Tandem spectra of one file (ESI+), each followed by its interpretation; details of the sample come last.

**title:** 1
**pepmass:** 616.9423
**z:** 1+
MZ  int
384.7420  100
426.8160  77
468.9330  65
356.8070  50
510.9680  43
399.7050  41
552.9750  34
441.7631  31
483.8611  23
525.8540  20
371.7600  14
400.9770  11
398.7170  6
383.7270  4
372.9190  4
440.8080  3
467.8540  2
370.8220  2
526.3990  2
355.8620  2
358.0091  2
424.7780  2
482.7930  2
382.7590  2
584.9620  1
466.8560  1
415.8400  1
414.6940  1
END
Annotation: Reads as inorganic or metal-containing ion. Eluted at 2460 s.

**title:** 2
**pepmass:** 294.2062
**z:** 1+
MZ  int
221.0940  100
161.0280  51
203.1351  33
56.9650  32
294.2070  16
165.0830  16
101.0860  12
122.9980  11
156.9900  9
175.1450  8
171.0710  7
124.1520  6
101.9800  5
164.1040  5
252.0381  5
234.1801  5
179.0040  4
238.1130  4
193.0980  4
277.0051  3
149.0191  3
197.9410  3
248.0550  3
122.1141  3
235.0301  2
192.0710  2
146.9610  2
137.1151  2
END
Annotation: Best ion formula, uncertain: C17H28NO3+. Some main peaks are unassigned, so the spectrum may be mixed. Eluted at 2460 s.

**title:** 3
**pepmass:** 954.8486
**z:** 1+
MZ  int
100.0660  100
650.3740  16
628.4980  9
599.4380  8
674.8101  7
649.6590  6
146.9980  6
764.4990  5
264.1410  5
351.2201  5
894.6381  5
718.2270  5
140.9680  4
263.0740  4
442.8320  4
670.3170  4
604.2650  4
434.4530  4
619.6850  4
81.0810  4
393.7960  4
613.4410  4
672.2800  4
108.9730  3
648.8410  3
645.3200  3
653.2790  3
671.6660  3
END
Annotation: Best ion formula, uncertain: C61H112NO6+. Some main peaks are unassigned, so the spectrum may be mixed. Eluted at 2460 s.

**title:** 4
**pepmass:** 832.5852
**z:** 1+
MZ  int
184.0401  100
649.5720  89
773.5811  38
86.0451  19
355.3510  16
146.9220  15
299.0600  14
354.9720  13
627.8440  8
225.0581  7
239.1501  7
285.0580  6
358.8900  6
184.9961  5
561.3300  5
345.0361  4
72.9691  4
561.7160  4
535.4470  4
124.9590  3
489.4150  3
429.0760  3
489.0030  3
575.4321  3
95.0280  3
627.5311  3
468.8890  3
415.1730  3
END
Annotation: Best ion formula, uncertain: C48H83NO8P+. Eluted at 2461 s.

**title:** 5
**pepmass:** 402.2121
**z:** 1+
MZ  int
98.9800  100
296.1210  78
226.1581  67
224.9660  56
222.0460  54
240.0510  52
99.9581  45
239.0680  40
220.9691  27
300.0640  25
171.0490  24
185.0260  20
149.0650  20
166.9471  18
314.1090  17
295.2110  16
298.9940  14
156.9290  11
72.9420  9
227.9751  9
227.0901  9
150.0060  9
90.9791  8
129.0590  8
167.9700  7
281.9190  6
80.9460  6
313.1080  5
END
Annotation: Reads as siloxane background ion. A better scan would help confirm this. Eluted at 2461 s.

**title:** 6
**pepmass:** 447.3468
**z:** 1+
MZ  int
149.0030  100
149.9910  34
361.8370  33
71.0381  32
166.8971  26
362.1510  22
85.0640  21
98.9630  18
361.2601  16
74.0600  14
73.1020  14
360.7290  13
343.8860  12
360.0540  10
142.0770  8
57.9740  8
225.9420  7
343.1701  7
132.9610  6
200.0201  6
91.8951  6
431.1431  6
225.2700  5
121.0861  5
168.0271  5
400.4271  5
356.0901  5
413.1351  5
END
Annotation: Best ion formula, uncertain: C28H47O4+. Some main peaks are unassigned, so the spectrum may be mixed. Eluted at 2461 s.

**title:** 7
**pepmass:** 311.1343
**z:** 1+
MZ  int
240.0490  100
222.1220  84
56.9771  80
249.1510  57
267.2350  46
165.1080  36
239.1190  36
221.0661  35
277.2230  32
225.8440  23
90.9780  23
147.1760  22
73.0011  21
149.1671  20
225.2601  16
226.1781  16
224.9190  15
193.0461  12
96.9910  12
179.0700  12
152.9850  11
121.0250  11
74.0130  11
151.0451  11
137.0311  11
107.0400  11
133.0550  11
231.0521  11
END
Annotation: Reads as siloxane background ion. A better scan would help confirm this. Eluted at 2461 s.

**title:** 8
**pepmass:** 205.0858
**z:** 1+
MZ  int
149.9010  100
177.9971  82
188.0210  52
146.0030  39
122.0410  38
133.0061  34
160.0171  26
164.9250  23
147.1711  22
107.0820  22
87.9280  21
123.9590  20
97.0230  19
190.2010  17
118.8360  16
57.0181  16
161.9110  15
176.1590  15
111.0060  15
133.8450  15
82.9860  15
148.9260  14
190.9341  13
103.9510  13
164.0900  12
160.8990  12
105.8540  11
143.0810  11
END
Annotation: No confident match or formula. Eluted at 2461 s.

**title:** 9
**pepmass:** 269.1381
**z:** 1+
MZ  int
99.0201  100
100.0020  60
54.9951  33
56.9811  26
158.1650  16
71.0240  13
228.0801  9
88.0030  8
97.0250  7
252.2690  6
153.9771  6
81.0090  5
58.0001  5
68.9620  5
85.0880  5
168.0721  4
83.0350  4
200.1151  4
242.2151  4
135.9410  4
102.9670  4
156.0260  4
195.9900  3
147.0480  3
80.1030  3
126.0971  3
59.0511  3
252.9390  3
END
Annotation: No annotation. Eluted at 2461 s.

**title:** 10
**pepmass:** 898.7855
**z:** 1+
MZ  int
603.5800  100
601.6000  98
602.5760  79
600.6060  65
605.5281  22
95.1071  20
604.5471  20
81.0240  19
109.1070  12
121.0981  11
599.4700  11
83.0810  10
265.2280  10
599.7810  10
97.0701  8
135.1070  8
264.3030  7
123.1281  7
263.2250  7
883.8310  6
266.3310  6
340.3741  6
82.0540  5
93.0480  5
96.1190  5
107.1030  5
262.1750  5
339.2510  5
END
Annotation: Best ion formula, uncertain: C57H104NO6+. Eluted at 2461 s.

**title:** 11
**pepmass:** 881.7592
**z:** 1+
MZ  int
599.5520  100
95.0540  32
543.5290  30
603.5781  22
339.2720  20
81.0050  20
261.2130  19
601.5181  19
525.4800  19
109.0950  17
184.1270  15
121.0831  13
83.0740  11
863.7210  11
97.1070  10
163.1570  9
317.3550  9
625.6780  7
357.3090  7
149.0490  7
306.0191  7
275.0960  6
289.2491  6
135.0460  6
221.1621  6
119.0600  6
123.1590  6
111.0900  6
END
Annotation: Best ion formula, uncertain: C57H101O6+. Some main peaks are unassigned, so the spectrum may be mixed. Eluted at 2462 s.

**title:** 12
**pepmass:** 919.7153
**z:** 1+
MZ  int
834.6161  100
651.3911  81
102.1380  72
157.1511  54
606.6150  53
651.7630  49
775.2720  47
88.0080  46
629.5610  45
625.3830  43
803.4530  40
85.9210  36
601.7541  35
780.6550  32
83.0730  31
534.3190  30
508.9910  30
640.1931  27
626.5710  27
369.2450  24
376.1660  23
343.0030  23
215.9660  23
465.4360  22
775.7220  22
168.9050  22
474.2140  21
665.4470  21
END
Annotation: Best ion formula, uncertain: C57H100KO6+. Another ion of the same compound would help confirm this. Eluted at 2462 s.

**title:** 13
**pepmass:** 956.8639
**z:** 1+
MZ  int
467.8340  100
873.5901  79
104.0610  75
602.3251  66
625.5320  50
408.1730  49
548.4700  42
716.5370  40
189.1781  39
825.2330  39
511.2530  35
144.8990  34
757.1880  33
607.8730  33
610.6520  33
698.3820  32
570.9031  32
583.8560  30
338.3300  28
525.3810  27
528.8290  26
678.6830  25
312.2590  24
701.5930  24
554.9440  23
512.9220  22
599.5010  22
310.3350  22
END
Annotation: Best ion formula, uncertain: C61H114NO6+. Some main peaks are unassigned, so the spectrum may be mixed. Eluted at 2462 s.

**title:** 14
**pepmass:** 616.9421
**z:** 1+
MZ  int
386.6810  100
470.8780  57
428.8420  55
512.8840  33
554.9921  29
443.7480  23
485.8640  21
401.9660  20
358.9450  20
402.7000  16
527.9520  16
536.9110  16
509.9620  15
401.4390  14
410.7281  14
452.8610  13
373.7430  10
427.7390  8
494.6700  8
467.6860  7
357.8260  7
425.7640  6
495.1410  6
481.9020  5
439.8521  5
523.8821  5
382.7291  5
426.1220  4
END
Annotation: Reads as inorganic or metal-containing ion. Eluted at 2462 s.

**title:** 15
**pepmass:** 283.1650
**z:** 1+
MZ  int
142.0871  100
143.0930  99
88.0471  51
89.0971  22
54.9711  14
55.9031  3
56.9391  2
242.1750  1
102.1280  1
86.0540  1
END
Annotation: Best ion formula, uncertain: C14H23N2O4+. A better scan would help confirm this. Eluted at 2462 s.

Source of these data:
Species: Homo sapiens
MS platform: Orbitrap Eclipse
Material: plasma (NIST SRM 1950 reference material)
Method: MS/MS in quadrupole linear ion trap
Study: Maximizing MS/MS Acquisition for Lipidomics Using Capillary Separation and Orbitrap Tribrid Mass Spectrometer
